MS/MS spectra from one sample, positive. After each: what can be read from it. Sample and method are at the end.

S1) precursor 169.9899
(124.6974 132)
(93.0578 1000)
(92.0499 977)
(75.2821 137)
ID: Likely inorganic or metal-containing ion. This scan alone may not settle the call. Estimated probability 0.78. Retention time: 17.0 min.

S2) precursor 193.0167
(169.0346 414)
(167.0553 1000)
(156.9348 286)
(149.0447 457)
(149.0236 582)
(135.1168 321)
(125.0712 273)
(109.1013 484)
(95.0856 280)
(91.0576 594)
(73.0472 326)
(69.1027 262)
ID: Likely siloxane background ion. Estimated probability 0.95. Retention time: 17.0 min.

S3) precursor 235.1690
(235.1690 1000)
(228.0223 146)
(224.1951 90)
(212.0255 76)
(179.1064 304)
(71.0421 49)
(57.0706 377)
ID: [M+H]+ of C15H22O2; a weak lead is 3,5-Ditert-butyl-4-hydroxybenzaldehyde, CC(C)(C)c1cc(C=O)cc(C(C)(C)C)c1O or something close to it. Estimated probability 0.66. Retention time: 17.2 min.
Annotated peaks: 235.1690: C15H23O2+ precursor; 179.1064: C11H15O2+ (C4H8 lost); 57.0706: C4H9+ (C11H14O2 lost)
Candidates for C15H22O2 [M+H]+, with the chance of each: 3,5-Ditert-butyl-4-hydroxybenzaldehyde, CC(C)(C)c1cc(C=O)cc(C(C)(C)C)c1O, p=0.49; 3,5-Di-tert-butylsalicylaldehyde, CC(C)(C)c1cc(C=O)c(O)c(C(C)(C)C)c1, p=0.07; other, p=0.44

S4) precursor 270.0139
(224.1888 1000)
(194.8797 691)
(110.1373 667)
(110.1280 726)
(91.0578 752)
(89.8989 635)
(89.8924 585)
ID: Likely siloxane background ion. This scan alone may not settle the call. Estimated probability 0.93. Retention time: 17.3 min.

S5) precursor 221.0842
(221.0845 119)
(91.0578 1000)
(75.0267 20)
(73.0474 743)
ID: Likely metal adduct ion. Estimated probability 0.97. Retention time: 17.3 min.

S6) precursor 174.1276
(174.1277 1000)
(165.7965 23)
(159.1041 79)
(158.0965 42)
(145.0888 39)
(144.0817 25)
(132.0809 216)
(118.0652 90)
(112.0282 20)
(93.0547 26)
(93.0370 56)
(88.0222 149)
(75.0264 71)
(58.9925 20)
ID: Likely 2,2,4-Trimethyl-1,2-dihydroquinoline, CC1=CC(C)(C)Nc2ccccc21 (C12H15N, [M+H]+). Estimated probability 0.80. Retention time: 17.3 min.
Annotated peaks: 174.1277: C12H16N+ precursor; 159.1041: C11H13N+•; 158.0965: C11H12N+ (CH4 lost); 145.0888: C10H11N+•; 144.0817: C10H10N+ (C2H6 lost); 132.0809: C9H10N+ (C3H6 lost); 118.0652: C8H8N+ (C4H8 lost)
Candidates for C12H15N [M+H]+, with the chance of each: 2,2,4-Trimethyl-1,2-dihydroquinoline, CC1=CC(C)(C)Nc2ccccc21, p=0.80; other, p=0.20

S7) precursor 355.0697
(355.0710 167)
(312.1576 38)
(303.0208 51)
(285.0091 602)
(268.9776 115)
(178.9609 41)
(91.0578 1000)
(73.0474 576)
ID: Likely siloxane background ion. Estimated probability 0.95. Retention time: 17.4 min.

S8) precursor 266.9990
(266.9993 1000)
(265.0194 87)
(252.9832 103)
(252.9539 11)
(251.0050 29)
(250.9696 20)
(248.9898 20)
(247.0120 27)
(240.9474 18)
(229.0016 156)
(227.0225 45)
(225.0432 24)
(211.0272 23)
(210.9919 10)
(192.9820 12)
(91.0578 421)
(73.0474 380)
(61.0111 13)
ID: Likely metal adduct ion. Estimated probability 0.59. Retention time: 17.5 min.

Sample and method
Organism: Nostoc sp. PCC 7120
MS platform: Q Exactive HF
This injection: extract: solid-phase extraction of supernatant; method: C18 reverse phase, positive ESI, Q Exactive HF; material: culture supernatant (SPE)
Study: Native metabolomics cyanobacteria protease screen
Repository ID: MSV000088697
